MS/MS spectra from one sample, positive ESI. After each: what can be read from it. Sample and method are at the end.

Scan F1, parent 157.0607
60.0810:4 82.0525:2 83.0603:5[C4H7N2+ (piece *Cc1c[nH]cn1)] 111.0553:100[C5H7N2O+ (loss of CH2O2)] 139.0502:4[C6H7N2O2+ (loss of H2O)] 157.0608:63[precursor]
Assignment: Likely O=C(O)C(O)Cc1c[nH]cn1 (C6H8N2O3, [M+H]+). Estimated probability 0.76. tR 1.9 min.
Ranked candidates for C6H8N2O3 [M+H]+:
- O=C(O)C(O)Cc1c[nH]cn1: 76%
- other: 24%

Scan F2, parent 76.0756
58.0654:100[C3H8N+ (loss of H2O)] 59.0732:99 76.0757:46[precursor]
Assignment: [M+H]+ of C3H9NO; probably Trimethylamine N-oxide, C[N+](C)(C)[O-] or a near isomer. Estimated probability 0.70. tR 1.8 min.
Ranked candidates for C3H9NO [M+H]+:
- Trimethylamine N-oxide, C[N+](C)(C)[O-]: 38%
- other: 62%

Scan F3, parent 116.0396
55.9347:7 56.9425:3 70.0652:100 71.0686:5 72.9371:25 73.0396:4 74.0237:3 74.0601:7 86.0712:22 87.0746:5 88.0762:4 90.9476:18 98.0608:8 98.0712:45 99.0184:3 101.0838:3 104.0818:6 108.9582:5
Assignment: By mass alone: 70.0652 C4H8N+. Possible markers: 70.0652 (proline immonium). No formula scored well. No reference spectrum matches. tR 1.8 min.

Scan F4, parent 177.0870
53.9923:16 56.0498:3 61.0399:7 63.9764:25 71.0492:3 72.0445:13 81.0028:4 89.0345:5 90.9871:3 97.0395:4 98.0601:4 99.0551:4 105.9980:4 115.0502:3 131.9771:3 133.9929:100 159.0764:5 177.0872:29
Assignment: The ion is C6H13N2O4+. A better scan would help confirm this. Much of the strong signal is not assigned to this ion. tR 1.9 min.

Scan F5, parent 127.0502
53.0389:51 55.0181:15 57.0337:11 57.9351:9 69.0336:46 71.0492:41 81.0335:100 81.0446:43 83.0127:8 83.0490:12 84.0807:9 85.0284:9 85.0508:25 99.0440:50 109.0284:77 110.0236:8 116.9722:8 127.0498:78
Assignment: The ion is C5H7N2O2+. tR 2.0 min.

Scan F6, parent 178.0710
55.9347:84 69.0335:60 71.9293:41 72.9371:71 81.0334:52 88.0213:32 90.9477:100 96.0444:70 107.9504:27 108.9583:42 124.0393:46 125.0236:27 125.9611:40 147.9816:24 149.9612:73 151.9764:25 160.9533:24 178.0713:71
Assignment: Likely formula C6H11NO5 ([M+H]+, ion C6H12NO5+). Much of the strong signal is not assigned to this ion. tR 1.8 min.

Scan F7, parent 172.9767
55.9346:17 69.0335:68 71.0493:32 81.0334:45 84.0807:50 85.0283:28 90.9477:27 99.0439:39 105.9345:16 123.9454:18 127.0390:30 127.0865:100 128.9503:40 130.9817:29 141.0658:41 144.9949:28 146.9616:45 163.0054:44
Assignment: No formula scored well. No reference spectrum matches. tR 2.0 min.

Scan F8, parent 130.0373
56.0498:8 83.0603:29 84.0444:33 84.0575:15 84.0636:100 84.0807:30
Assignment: By mass alone: 84.0444 C4H6NO+, 56.0498 C3H6N+. Possible markers: 84.0444 (glutamate or glutamine fragment). No formula scored well. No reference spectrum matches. tR 1.8 min.

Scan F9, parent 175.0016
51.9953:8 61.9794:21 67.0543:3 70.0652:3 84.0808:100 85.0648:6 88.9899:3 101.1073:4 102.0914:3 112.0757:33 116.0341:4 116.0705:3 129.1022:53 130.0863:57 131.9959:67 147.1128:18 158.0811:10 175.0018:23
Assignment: Neutral losses: HNCO to 131.9959. No formula scored well. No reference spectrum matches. tR 1.9 min.

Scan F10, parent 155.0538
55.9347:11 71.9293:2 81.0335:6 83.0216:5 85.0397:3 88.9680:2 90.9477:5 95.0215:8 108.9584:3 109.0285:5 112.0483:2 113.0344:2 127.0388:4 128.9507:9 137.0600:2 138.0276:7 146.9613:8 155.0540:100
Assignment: The ion is C3H8N4NaO2+. tR 2.0 min.

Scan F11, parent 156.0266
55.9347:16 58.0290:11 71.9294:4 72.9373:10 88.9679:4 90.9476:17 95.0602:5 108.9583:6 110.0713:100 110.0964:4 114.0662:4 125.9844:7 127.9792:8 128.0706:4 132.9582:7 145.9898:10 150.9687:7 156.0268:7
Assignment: The ion is C4H7NNaO4+. This ion alone may not settle the call. Much of the strong signal is not assigned to this ion. tR 2.0 min.

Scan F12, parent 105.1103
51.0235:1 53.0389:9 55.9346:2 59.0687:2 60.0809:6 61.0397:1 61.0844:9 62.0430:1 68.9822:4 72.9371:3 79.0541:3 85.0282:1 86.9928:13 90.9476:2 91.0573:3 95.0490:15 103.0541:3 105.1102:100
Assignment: Best ion formula, uncertain: C5H14NO+. The selected precursor is its M+1 isotope peak. tR 2.1 min.

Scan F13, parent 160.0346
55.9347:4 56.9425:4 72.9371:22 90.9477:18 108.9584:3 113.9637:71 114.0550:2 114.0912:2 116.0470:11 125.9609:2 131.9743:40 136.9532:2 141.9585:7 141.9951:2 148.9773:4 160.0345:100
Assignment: Reads as inorganic or metal-containing ion. Estimated probability 0.80. tR 1.9 min.

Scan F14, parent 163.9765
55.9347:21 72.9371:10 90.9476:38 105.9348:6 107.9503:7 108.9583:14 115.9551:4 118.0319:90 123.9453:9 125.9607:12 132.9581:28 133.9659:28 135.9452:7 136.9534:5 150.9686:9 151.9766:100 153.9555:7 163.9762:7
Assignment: Reads as inorganic or metal-containing ion. Estimated probability 0.80. tR 1.8 min.

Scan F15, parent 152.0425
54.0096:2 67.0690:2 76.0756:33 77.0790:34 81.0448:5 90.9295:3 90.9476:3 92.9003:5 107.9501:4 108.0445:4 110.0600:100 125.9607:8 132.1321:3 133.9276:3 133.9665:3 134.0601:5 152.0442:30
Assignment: The ion is C4H7N3NaO2+. This ion alone may not settle the call. tR 1.7 min.

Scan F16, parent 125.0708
55.9347:2 56.0497:2[C3H6N+ (loss of C3H3NO)] 69.0336:1 69.0448:7[C3H5N2+ (loss of C3H4O)] 79.0178:2[C5H3O+ (loss of CH6N2)] 79.0542:1 81.0446:1 84.0444:2[C4H6NO+ (loss of C2H3N)] 96.0681:22 97.0077:1 97.0287:4 97.0395:7[C4H5N2O+ (loss of C2H4)] 97.0760:33[C5H9N2+ (loss of CO)] 110.0475:1 113.0344:1 125.0709:100[precursor]
Assignment: Likely formula C6H8N2O ([M+H]+, ion C6H9N2O+). Estimated probability 0.86. tR 2.0 min.
Ranked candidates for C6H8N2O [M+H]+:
- 2-(3-methylimidazol-4-yl)acetaldehyde, Cn1cncc1CC=O: 7%
- Cn1cnc(CC=O)c1: 3%
- other: 90%

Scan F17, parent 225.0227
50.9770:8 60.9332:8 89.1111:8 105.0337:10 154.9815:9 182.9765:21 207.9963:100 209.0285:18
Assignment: Neutral losses: NH3 to 207.9963, C3H6 to 182.9765. Formula candidates: C5H6N4NaO5+ (65% of fragment height). Top candidate: [M+Na]+ of C5H6N4O5. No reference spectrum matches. tR 2.0 min.

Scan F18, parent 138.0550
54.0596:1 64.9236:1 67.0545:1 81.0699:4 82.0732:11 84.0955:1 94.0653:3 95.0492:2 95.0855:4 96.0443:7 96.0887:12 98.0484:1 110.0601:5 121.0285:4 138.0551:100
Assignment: The ion is C7H8NO2+. tR 2.1 min.

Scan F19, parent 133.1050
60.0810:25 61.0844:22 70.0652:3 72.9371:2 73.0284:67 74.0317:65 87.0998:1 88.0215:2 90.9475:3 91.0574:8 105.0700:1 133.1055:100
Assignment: The ion is C6H14NO2+. The selected precursor is its M+1 isotope peak. tR 1.7 min.

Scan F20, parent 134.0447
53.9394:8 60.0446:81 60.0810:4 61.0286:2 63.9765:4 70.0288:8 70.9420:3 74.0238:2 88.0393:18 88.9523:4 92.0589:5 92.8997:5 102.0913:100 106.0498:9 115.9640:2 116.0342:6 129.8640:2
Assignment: Likely formula C4H7NO4 ([M+H]+, ion C4H8NO4+). tR 2.0 min.

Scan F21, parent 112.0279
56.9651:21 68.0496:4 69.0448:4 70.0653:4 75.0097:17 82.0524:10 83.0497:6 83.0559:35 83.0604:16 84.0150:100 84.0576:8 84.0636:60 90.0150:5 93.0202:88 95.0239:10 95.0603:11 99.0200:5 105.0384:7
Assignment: By mass alone: 95.0239 C4H3N2O+. No formula scored well. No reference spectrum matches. tR 1.8 min.

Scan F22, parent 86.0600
56.0498:6[C3H6N+ (loss of CH2O)] 56.9650:5 57.0338:10[C3H5O+ (loss of CH3N)] 57.0576:4 58.0371:5 58.0654:14[C3H8N+ (loss of CO)] 68.0497:13[C4H6N+ (loss of H2O)] 69.0336:9[C4H5O+ (loss of NH3)] 69.0530:2 69.0699:12 71.0731:29 86.0600:100[precursor]
Assignment: Likely formula C4H7NO ([M+H]+, ion C4H8NO+). Estimated probability 0.92. tR 1.9 min.

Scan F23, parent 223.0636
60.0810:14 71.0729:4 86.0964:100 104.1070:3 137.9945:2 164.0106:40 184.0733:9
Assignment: No formula scored well. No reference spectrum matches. tR 1.9 min.

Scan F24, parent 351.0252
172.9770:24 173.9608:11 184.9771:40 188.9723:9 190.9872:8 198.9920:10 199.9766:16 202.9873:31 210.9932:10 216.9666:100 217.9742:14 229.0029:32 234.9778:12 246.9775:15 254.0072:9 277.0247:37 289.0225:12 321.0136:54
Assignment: Reads as inorganic or metal-containing ion. Estimated probability 0.80. tR 2.0 min.

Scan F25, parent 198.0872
95.0603:1 96.0681:7 109.0760:22[C6H9N2+ (loss of C2H3NO3)] 124.0868:4[C6H10N3+ (loss of C2H2O3)] 136.0870:1 152.0818:2[C7H10N3O+ (loss of CH2O2)] 153.0659:3[C7H9N2O2+ (loss of CH3NO)] 154.0974:15[C7H12N3O+ (loss of CO2)] 170.0923:3[C7H12N3O2+ (loss of CO)] 180.0768:7[C8H10N3O2+ (loss of H2O)] 198.0873:100[precursor]
Assignment: Likely 2-formamido-3-(3-methylimidazol-4-yl)propanoic acid, Cn1cncc1CC(NC=O)C(=O)O (C8H11N3O3, [M+H]+). Estimated probability 0.72. tR 2.0 min.
Ranked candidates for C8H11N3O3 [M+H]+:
- 2-formamido-3-(3-methylimidazol-4-yl)propanoic acid, Cn1cncc1CC(NC=O)C(=O)O: 72%
- other: 28%

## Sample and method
Species: Homo sapiens
Method: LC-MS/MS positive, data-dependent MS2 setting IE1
Material: serum (reference material SRM 909c)
Title: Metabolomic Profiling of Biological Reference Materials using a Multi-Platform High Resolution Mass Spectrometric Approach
Tags: Metabolomics, Biofluid
Accession: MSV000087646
